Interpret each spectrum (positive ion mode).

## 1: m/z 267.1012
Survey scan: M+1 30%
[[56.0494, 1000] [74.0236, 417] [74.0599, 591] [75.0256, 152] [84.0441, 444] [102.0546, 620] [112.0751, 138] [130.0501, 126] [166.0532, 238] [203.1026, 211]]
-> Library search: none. No formula scored well. Low-mass fragments fit 130.0501 C5H8NO3+, 112.0751 C6H10NO+, 102.0546 C4H8NO2+, 84.0441 C4H6NO+, 74.0599 C3H8NO+, 74.0236 C2H4NO2+, 56.0494 C3H6N+. Possible markers: 84.0441 (glutamate or glutamine fragment). Retention 644 s. CE 50.

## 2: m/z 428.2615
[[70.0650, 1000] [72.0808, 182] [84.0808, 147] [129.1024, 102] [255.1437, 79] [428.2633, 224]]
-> C18H34N7O5+; most likely C18H33N7O5 as [M+H]+. No structure assigned. Class: Polypeptides. A better scan would help confirm this. Retention 644 s. CE 50.
Ranked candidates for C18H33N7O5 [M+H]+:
CC(C)C(N)C(=O)NCC(=O)N1CCCC1C(=O)NC(CCCNC(=N)N)C(=O)O (in silico): 10%
other: 90%
Peak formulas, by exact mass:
m/z 70.0650 C4H8N+
m/z 72.0808 C4H10N+
m/z 84.0808 C5H10N+
m/z 129.1024 C6H13N2O+
m/z 428.2633 C18H34N7O5+ (precursor)

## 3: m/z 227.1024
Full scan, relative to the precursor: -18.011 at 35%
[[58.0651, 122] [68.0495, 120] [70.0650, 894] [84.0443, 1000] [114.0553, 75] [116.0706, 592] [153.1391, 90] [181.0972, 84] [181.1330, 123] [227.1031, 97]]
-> [M+H]+ of C10H14N2O4; probably PyroGlu-Pro, O=C1CCC(C(=O)N2CCCC2C(=O)O)N1 or a near isomer. Class: Carboxylic acids and derivatives. Retention 644 s. CE 50.
Ranked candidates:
PyroGlu-Pro, O=C1CCC(C(=O)N2CCCC2C(=O)O)N1 as [M+H]+: 41%
Glu-Pro, NC(CCC(=O)O)C(=O)N1CCCC1C(=O)O as [M+H-H2O]+: 6%
other: 53%
Peak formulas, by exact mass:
m/z 58.0651 C3H8N+ (loss of C7H7NO4)
m/z 68.0495 C4H6N+ (loss of C6H9NO4)
m/z 70.0650 C4H8N+ (loss of C6H7NO4)
m/z 84.0443 C4H6NO+ (loss of C6H9NO3)
m/z 114.0553 C5H8NO2+ (loss of C5H7NO2)
m/z 116.0706 C5H10NO2+ (loss of C5H5NO2)
m/z 181.0972 C9H13N2O2+ (loss of CH2O2)
m/z 227.1031 C10H15N2O4+ (precursor)

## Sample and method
Instrument: Thermo Orbitrap Exploris 240
Sample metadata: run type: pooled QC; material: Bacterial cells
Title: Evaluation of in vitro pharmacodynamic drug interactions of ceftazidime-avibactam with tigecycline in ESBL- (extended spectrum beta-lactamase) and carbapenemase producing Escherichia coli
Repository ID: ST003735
